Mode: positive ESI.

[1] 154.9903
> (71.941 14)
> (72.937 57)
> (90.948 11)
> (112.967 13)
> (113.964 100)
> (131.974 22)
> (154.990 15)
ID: Reads as inorganic or metal-containing ion. Observed at 480 s.

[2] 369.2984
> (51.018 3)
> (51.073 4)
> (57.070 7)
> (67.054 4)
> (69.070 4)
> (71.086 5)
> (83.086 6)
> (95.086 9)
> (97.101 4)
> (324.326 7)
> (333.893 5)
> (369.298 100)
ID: Best ion formula, uncertain: C20H42NaO4+. This ion alone may not settle the call. Observed at 481 s.
Annotated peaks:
- 57.070 C4H9+
- 67.054 C5H7+
- 69.070 C5H9+
- 71.086 C5H11+
- 83.086 C6H11+
- 95.086 C7H11+
- 97.101 C7H13+
- 369.298 C20H42NaO4+ precursor

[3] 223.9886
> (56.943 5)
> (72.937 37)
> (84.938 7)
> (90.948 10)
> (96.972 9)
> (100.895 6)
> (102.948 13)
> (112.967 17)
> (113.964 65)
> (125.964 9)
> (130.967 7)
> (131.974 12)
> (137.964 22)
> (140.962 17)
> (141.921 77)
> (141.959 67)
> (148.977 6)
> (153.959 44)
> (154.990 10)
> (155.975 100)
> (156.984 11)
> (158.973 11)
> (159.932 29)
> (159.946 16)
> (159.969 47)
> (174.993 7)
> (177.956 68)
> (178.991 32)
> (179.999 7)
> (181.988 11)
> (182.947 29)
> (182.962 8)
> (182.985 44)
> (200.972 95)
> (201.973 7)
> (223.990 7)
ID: Reads as inorganic or metal-containing ion. Observed at 481 s.

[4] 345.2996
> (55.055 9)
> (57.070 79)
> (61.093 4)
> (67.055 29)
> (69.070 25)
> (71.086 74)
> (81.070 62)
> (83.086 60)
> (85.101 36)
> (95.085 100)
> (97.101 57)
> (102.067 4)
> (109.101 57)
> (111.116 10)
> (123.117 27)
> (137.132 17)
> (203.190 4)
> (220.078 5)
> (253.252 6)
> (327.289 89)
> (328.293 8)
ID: Probably MG 17:0, C20H40O4, as [M+H]+. Observed at 482 s.
Annotated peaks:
- 55.055 C4H7+
- 57.070 C4H9+
- 67.055 C5H7+
- 69.070 C5H9+
- 71.086 C5H11+
- 81.070 C6H9+
- 83.086 C6H11+
- 85.101 C6H13+
- 95.085 C7H11+
- 97.101 C7H13+
- 109.101 C8H13+
- 111.116 C8H15+
- 123.117 C9H15+
- 137.132 C10H17+
- 253.252 C17H33O+ (loss of C3H8O3)
- 327.289 C20H39O3+ (loss of H2O)

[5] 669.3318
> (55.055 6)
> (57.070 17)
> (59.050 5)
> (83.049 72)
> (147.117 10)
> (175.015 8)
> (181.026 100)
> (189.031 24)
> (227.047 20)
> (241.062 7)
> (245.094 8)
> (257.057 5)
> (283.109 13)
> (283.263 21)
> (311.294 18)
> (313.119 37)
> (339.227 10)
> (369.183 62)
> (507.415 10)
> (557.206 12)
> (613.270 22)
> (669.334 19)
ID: Likely formula C34H54O9P2 ([M+H]+, ion C34H55O9P2+). This scan alone may not settle the call. Observed at 484 s.
Structure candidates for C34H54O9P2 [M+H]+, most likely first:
- 0.14 COP(=O)(OCC1(CO)COP(=O)(Oc2ccc(C(C)(C)C)cc2C(C)(C)C)OC1)Oc1ccc(C(C)(C)C)cc1C(C)(C)C (in silico)
- 0.86 none of these
Annotated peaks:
- 55.055 C4H7+
- 57.070 C4H9+
- 59.050 C3H7O+
- 83.049 C5H7O+
- 147.117 C11H15+
- 175.015 C6H8O4P+
- 181.026 C5H10O5P+
- 189.031 C7H10O4P+
- 227.047 C10H12O4P+
- 241.062 C11H14O4P+
- 245.094 C11H18O4P+
- 257.057 C11H14O5P+
- 283.109 C14H20O4P+
- 283.263 C18H35O2+
- 311.294 C20H39O2+
- 313.119 C15H22O5P+
- 369.183 C19H30O5P+
- 557.206 C26H39O9P2+
- 613.270 C30H47O9P2+ (loss of C4H8)
- 669.334 C34H55O9P2+ precursor

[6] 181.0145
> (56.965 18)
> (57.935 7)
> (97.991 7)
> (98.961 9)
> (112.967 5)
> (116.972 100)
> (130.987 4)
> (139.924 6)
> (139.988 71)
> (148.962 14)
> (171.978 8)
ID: Reads as inorganic or metal-containing ion. Observed at 485 s.

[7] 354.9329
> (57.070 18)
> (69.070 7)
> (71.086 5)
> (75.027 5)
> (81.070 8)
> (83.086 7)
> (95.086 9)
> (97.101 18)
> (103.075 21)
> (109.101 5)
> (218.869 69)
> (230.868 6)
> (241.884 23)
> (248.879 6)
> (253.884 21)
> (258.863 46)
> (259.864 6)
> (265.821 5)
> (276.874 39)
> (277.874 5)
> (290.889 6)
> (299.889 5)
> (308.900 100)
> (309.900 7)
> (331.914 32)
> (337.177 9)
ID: Reads as inorganic or metal-containing ion. Observed at 485 s.

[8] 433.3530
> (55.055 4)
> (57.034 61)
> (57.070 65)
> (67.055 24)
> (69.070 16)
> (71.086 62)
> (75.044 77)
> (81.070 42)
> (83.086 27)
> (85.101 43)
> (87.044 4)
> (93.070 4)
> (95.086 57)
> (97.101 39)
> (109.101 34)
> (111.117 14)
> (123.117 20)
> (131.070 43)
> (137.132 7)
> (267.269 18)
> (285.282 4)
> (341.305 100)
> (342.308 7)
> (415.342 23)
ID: Tentatively 3-(2,3-Dihydroxypropoxy)-2-hydroxypropyl stearate, CCCCCCCCCCCCCCCCCC(=O)OCC(O)COCC(O)CO or a related isomer (C24H48O6, [M+H]+). Class: Glycerolipids. Observed at 486 s.
Structure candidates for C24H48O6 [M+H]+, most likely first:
- 0.59 3-(2,3-Dihydroxypropoxy)-2-hydroxypropyl stearate, CCCCCCCCCCCCCCCCCC(=O)OCC(O)COCC(O)CO
- 0.07 [2-(2,3-dihydroxypropoxy)-3-hydroxypropyl] octadecanoate, CCCCCCCCCCCCCCCCCC(=O)OCC(CO)OCC(O)CO
- 0.06 CCCCCCCCCCCCCCCCCC(=O)OC(CO)COCC(O)CO
- 0.03 CC(C)CCCCCCCCCCCCCCC(=O)OCC(O)COCC(O)CO
- 0.25 none of these
Annotated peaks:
- 55.055 C4H7+
- 57.034 C3H5O+
- 57.070 C4H9+
- 67.055 C5H7+
- 69.070 C5H9+
- 71.086 C5H11+
- 75.044 C3H7O2+
- 81.070 C6H9+
- 83.086 C6H11+
- 85.101 C6H13+
- 87.044 C4H7O2+
- 93.070 C7H9+
- 95.086 C7H11+
- 97.101 C7H13+
- 109.101 C8H13+
- 111.117 C8H15+
- 123.117 C9H15+
- 131.070 C6H11O3+
- 137.132 C10H17+
- 267.269 C18H35O+
- 341.305 C21H41O3+ (loss of C3H8O3)
- 415.342 C24H47O5+ (loss of H2O)

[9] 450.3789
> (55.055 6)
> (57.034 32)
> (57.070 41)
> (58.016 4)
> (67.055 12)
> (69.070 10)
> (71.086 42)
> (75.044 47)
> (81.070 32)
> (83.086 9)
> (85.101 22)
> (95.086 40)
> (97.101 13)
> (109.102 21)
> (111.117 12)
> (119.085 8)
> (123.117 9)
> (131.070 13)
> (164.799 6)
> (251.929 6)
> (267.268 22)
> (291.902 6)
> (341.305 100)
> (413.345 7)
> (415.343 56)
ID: Tentatively 3-(2,3-Dihydroxypropoxy)-2-hydroxypropyl stearate, CCCCCCCCCCCCCCCCCC(=O)OCC(O)COCC(O)CO or a related isomer (C24H48O6, [M+NH4]+). Class: Glycerolipids. Observed at 486 s.
Structure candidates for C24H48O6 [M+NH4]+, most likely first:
- 0.54 3-(2,3-Dihydroxypropoxy)-2-hydroxypropyl stearate, CCCCCCCCCCCCCCCCCC(=O)OCC(O)COCC(O)CO
- 0.09 CCCCCCCCCCCCCCCCCC(=O)OC(CO)COCC(O)CO
- 0.05 CC(C)CCCCCCCCCCCCCCC(=O)OCC(O)COCC(O)CO
- 0.03 [2-(2,3-dihydroxypropoxy)-3-hydroxypropyl] octadecanoate, CCCCCCCCCCCCCCCCCC(=O)OCC(CO)OCC(O)CO
- 0.29 none of these
Annotated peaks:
- 55.055 C4H7+
- 57.034 C3H5O+
- 57.070 C4H9+
- 67.055 C5H7+
- 69.070 C5H9+
- 71.086 C5H11+
- 75.044 C3H7O2+
- 81.070 C6H9+
- 83.086 C6H11+
- 85.101 C6H13+
- 95.086 C7H11+
- 97.101 C7H13+
- 109.102 C8H13+
- 111.117 C8H15+
- 119.085 C9H11+
- 123.117 C9H15+
- 131.070 C6H11O3+
- 341.305 C21H41O3+
- 415.343 C24H47O5+ (loss of H2O + NH3)

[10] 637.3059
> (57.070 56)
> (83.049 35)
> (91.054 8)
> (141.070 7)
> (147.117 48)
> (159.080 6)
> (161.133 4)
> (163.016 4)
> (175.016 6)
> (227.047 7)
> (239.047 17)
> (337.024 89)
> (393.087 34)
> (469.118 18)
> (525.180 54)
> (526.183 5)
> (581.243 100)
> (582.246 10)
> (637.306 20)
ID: Best ion formula, uncertain: C33H51O8P2+. Observed at 487 s.
Structure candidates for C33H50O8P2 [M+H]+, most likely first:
- 0.49 CC(C)(C)c1ccc(OP2(=O)OCC3(CO2)COP(=O)(Oc2ccc(C(C)(C)C)cc2C(C)(C)C)OC3)c(C(C)(C)C)c1
- 0.51 none of these
Annotated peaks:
- 57.070 C4H9+
- 83.049 C5H7O+
- 91.054 C7H7+
- 141.070 C11H9+
- 147.117 C11H15+
- 159.080 C11H11O+
- 161.133 C12H17+
- 163.016 C5H8O4P+
- 175.016 C6H8O4P+
- 227.047 C10H12O4P+
- 239.047 C11H12O4P+
- 337.024 C11H15O8P2+
- 393.087 C15H23O8P2+
- 469.118 C21H27O8P2+
- 525.180 C25H35O8P2+
- 581.243 C29H43O8P2+ (loss of C4H8)
- 637.306 C33H51O8P2+ precursor

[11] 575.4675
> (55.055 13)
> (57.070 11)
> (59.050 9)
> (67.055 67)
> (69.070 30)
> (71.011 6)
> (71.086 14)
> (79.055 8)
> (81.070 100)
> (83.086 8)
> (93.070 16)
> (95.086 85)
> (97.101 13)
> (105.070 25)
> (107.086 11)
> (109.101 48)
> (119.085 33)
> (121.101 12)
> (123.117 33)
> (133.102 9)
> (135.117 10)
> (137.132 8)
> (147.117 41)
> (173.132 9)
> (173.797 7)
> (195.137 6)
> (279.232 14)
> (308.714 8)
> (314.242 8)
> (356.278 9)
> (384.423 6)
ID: Best ion formula, uncertain: C36H63O5+. Observed at 487 s.
Annotated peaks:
- 55.055 C4H7+
- 57.070 C4H9+
- 59.050 C3H7O+
- 67.055 C5H7+
- 69.070 C5H9+
- 71.086 C5H11+
- 79.055 C6H7+
- 81.070 C6H9+
- 83.086 C6H11+
- 93.070 C7H9+
- 95.086 C7H11+
- 97.101 C7H13+
- 105.070 C8H9+
- 107.086 C8H11+
- 109.101 C8H13+
- 119.085 C9H11+
- 121.101 C9H13+
- 123.117 C9H15+
- 133.102 C10H13+
- 135.117 C10H15+
- 137.132 C10H17+
- 147.117 C11H15+
- 173.132 C13H17+
- 195.137 C12H19O2+
- 279.232 C18H31O2+

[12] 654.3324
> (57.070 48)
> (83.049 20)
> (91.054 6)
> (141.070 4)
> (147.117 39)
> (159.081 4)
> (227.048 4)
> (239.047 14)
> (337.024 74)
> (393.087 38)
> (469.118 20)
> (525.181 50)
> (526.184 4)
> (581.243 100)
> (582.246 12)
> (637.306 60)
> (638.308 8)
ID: Tentatively CC(C)(C)c1ccc(OP2(=O)OCC3(CO2)COP(=O)(Oc2ccc(C(C)(C)C)cc2C(C)(C)C)OC3)c(C(C)(C)C)c1 (C33H50O8P2, [M+NH4]+). Observed at 488 s.
Structure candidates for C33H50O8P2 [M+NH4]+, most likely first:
- 0.64 CC(C)(C)c1ccc(OP2(=O)OCC3(CO2)COP(=O)(Oc2ccc(C(C)(C)C)cc2C(C)(C)C)OC3)c(C(C)(C)C)c1
- 0.36 none of these
Annotated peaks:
- 57.070 C4H9+
- 83.049 C5H7O+
- 91.054 C7H7+
- 141.070 C11H9+
- 147.117 C11H15+
- 159.081 C11H11O+
- 227.048 C10H12O4P+
- 239.047 C11H12O4P+
- 337.024 C11H15O8P2+
- 393.087 C15H23O8P2+
- 469.118 C21H27O8P2+
- 525.181 C25H35O8P2+
- 581.243 C29H43O8P2+ (loss of C4H11N)
- 637.306 C33H51O8P2+ (loss of NH3)

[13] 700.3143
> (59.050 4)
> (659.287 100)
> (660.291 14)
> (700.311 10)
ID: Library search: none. No formula scored well. Observed at 489 s.

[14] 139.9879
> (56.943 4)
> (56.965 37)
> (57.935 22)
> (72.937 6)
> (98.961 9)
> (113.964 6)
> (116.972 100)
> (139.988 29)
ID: Reads as inorganic or metal-containing ion. Observed at 491 s.

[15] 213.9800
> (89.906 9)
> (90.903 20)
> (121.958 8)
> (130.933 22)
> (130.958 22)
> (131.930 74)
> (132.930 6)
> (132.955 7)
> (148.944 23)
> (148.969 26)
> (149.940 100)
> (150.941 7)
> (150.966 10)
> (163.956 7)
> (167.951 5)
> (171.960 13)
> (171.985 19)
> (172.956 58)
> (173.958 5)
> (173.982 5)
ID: Reads as inorganic or metal-containing ion. Observed at 492 s.

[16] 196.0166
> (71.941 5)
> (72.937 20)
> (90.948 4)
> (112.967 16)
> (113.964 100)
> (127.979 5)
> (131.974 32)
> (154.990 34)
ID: Reads as inorganic or metal-containing ion. Observed at 492 s.

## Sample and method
Source: Mus musculus
Mass spectrometer: Q Exactive
Preparation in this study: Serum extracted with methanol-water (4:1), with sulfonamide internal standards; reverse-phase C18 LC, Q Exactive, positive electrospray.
Extract: methanol-water (4:1)
Material: serum
Treatment: control (no sleep deprivation)
Health: healthy
Method: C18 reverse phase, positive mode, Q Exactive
Strain: C57BL/6N
Data set: ONR Primary - plasma
Tags: sleep, GNPS, plasma, metabolomics
Repository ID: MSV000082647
